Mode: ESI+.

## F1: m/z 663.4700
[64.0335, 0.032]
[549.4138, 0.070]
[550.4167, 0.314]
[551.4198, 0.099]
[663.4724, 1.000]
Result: Ion formula probably C37H66NaO8+. The selected precursor is its M+2 isotope peak. Retention time: 6.6 min.

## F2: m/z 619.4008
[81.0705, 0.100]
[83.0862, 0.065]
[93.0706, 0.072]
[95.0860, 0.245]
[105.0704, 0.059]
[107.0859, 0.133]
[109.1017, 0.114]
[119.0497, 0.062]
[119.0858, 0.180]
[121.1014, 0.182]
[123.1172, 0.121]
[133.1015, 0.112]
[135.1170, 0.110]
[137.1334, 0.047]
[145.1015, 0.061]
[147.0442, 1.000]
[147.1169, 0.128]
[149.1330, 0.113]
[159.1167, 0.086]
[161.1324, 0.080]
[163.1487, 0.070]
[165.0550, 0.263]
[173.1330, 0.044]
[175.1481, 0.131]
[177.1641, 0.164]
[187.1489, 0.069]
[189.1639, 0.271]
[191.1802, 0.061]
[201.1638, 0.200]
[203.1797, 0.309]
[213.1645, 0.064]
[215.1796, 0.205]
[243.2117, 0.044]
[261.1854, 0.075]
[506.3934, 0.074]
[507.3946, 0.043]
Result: Low-mass fragments fit 121.1014 C9H13+, 119.0858 C9H11+, 95.0860 C7H11+. Formula: undetermined. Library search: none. Retention time: 6.6 min.

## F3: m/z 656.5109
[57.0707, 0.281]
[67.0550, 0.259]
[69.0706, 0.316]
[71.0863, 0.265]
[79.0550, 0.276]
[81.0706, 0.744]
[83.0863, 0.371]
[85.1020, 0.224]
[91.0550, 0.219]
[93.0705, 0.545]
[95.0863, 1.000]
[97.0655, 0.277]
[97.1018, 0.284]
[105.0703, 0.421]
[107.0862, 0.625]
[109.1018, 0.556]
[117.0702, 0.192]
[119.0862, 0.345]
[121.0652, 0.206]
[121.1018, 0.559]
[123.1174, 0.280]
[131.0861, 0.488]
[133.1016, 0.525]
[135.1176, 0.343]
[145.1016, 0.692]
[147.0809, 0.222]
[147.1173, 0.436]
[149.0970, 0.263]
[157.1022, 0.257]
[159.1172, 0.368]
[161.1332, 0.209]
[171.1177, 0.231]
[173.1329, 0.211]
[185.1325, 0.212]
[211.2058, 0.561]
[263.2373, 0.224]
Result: Low-mass fragments fit 145.1016 C11H13+, 107.0862 C8H11+, 95.0863 C7H11+. Formula: undetermined. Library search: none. Retention time: 6.6 min.

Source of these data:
Species: Euphorbiaceae
Mass spectrometer: Q-Exactive Plus
Preparation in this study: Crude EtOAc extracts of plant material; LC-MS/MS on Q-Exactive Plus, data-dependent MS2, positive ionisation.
Run details: method: Q-Exactive Plus, ddMS2, positive mode; material: plant crude extract; setting: New Caledonia; extract: ethyl acetate
Project: New Caledonian Euphorbiaceae part2
